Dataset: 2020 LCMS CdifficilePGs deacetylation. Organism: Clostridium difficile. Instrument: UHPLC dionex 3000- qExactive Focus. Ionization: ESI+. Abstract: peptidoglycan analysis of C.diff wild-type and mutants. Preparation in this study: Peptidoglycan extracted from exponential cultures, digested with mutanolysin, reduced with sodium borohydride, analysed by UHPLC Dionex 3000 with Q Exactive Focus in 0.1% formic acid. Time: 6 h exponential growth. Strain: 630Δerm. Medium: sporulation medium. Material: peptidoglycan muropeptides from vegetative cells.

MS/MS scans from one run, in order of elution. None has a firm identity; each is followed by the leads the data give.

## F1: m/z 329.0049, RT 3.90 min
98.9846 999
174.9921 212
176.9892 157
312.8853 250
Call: Tentatively sultiame, NS(=O)(=O)c1ccc(N2CCCCS2(=O)=O)cc1 or a related isomer (C10H14N2O4S2, [M+K]+). Class: Benzene and substituted derivatives. Confidence 0.65.
Candidates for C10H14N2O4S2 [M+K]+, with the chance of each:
- sultiame, NS(=O)(=O)c1ccc(N2CCCCS2(=O)=O)cc1 (41%)
- other (59%)

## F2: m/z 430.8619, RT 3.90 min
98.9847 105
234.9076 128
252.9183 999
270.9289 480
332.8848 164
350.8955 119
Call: Likely inorganic or metal-containing ion. Confidence 0.80.

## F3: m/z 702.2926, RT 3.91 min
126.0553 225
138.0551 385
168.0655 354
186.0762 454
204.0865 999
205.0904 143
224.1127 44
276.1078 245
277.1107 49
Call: Fragments with one fitting formula: 138.0551 C7H8NO2+, 126.0553 C6H8NO2+.

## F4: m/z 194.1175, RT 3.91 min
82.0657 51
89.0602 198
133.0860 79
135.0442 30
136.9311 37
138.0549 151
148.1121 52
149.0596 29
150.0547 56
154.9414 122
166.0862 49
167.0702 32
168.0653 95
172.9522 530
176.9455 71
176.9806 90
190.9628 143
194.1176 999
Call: Precursor loses C4H8 to 138.0549. C11H16NO2+; most likely C11H15NO2 as [M+H]+. No structure assigned.

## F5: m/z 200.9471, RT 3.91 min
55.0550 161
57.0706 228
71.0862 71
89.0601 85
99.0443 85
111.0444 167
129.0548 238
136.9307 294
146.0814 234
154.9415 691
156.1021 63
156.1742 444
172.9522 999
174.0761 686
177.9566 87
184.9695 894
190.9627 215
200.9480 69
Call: Precursor loses CO to 172.9522, CH2O2 to 154.9415, CH2O2 + H2O to 136.9307.

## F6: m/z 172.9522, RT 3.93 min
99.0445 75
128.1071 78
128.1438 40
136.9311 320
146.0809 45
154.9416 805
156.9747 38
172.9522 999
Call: Precursor loses H2O to 154.9416, 2 H2O to 136.9311.

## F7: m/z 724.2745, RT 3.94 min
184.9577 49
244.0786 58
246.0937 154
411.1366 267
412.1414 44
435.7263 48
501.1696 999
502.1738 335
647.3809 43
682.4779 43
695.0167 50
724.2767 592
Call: Formula candidates: C34H43N3NaO13+ (score 0.24, explains 77%).

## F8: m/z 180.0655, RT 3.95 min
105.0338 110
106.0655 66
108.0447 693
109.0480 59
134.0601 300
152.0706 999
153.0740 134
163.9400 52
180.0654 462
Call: Precursor loses CO to 152.0706, CH2O2 to 134.0601. C9H10NO3+; most likely C9H9NO3 as [M+H]+. No structure assigned. Confidence 0.90.

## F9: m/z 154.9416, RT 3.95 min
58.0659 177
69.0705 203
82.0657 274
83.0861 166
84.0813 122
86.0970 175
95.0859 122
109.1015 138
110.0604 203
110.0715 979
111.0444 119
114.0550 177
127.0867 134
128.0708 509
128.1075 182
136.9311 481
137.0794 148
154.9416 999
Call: Precursor loses H2O to 136.9311.

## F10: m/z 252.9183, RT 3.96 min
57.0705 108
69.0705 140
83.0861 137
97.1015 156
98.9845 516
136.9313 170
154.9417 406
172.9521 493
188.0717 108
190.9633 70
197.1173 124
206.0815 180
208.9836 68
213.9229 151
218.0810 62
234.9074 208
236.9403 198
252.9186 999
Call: Precursor loses H2O to 234.9074.

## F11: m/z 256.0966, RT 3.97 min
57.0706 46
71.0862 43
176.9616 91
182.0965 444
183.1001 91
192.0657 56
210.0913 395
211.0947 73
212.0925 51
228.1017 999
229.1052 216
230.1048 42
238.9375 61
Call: Ion formula probably C15H14NO3+. Confidence 0.77.

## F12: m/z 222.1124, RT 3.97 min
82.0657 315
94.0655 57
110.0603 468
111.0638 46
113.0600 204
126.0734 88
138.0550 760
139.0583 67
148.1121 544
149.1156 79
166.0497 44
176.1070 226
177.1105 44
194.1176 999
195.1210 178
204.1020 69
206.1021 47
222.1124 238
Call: C12H16NO3+; most likely C12H15NO3 as [M+H]+. No structure assigned. Confidence 0.82.

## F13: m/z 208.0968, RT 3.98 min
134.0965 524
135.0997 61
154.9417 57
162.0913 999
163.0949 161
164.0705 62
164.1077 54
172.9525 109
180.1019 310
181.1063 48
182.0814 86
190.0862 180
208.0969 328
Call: Precursor loses H2O to 190.0862, CO to 180.1019, CH2O2 to 162.0913. C11H14NO3+; most likely C11H13NO3 as [M+H]+. No structure assigned. Confidence 0.77.

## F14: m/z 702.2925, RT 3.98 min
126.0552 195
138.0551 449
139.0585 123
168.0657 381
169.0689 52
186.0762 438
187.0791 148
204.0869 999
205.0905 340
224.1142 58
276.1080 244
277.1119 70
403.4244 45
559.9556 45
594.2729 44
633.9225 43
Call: Fragments with one fitting formula: 138.0551 C7H8NO2+, 126.0552 C6H8NO2+.

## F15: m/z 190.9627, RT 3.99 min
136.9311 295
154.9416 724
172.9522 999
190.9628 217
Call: Likely inorganic or metal-containing ion. Confidence 0.80.

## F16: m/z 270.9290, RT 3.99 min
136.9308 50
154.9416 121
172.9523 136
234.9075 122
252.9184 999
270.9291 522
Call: Likely inorganic or metal-containing ion. Confidence 0.80.

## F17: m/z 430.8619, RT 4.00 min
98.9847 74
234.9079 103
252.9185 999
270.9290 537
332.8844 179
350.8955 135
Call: Likely inorganic or metal-containing ion. Confidence 0.80.

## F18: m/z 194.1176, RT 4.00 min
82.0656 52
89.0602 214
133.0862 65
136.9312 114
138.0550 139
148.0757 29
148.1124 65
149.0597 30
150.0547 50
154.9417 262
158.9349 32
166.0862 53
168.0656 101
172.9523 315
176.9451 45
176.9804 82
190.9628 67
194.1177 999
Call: Precursor loses C2H4 to 166.0862, C4H8 to 138.0550. C11H16NO2+; most likely C11H15NO2 as [M+H]+. No structure assigned.

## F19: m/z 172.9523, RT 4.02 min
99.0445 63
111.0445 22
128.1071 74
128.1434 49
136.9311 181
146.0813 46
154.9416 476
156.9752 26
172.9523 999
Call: Precursor loses H2O to 154.9416, 2 H2O to 136.9311.

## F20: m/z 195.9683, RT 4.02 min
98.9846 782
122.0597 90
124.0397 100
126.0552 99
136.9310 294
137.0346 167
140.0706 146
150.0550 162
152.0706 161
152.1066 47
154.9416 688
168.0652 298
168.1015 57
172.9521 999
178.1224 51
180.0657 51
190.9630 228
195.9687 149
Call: No confident match or formula.

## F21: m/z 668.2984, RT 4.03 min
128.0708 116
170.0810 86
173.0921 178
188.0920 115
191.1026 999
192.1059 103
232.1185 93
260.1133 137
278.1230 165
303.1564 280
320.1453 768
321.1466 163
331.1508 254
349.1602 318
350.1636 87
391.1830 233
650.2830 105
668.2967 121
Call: Precursor loses H2O to 650.2830. Fragments with one fitting formula: 173.0921 C7H13N2O3+, 128.0708 C6H10NO2+. Formula candidates: C36H43N3NaO8+ (score 0.21, explains 96%).

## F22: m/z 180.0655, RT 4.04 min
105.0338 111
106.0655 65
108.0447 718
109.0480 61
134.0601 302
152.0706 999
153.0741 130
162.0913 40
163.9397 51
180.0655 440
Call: Precursor loses CO to 152.0706, CH2O2 to 134.0601. C9H10NO3+; most likely C9H9NO3 as [M+H]+. No structure assigned. Confidence 0.90.

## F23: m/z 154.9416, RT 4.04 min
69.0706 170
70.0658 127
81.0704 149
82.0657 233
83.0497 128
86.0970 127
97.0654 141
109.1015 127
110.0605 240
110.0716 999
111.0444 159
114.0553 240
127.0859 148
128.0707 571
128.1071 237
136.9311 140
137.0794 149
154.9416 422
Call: Precursor loses H2O to 136.9311.

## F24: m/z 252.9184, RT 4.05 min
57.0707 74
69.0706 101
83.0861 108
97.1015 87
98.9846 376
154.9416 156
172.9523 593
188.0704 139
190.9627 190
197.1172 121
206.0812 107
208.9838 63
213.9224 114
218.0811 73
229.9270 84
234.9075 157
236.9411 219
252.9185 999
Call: Precursor loses H2O to 234.9075.

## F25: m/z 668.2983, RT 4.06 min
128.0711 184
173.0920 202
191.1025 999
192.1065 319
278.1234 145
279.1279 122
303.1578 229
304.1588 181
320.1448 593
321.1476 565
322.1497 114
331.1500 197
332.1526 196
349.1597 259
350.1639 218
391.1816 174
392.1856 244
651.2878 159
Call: Fragments with one fitting formula: 173.0920 C7H13N2O3+, 128.0711 C6H10NO2+.
